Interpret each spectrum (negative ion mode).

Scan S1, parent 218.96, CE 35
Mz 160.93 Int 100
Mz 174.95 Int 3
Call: Ion formula C8H5Cl2O3-; adduct and structure open. A better scan would help confirm this. It comes off at 24.9 min.

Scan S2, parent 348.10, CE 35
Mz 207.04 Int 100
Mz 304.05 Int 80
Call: Tentatively Ampicillin, CC1(C)SC2C(NC(=O)C(N)c3ccccc3)C(=O)N2C1C(=O)O or a related isomer (C16H19N3O4S, [M-H]-). A better scan would help confirm this. Estimated probability 0.56. It comes off at 24.9 min.
Structure candidates for C16H19N3O4S [M-H]-, most likely first: Ampicillin, CC1(C)SC2C(NC(=O)C(N)c3ccccc3)C(=O)N2C1C(=O)O, p=0.56; CC1(C)SC2CN(NC(=O)Cc3ccccc3)C(=O)N2C1C(=O)O, p=0.06; Penicillin T, CC1(C)SC2C(NC(=O)Cc3ccc(N)cc3)C(=O)N2C1C(=O)O, p=0.06; cephradine, CC1=C(C(=O)O)N2C(=O)C(NC(=O)C(N)C3=CCC=CC3)C2SC1, p=0.04; not listed, p=0.28

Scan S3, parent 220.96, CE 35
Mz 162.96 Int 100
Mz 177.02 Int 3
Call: Ion formula C8H5Cl2O3-; adduct and structure open. What was isolated is the M+2 isotope of that ion. It comes off at 24.9 min.

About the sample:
Listed for the study as a whole: Jatropha curcas, blank sample
Mass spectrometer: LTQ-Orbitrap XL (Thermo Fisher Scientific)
This injection: tissue: fruit; isolate: KDRI2022_SE15_JC0004; dev stage: stage 4
Dataset: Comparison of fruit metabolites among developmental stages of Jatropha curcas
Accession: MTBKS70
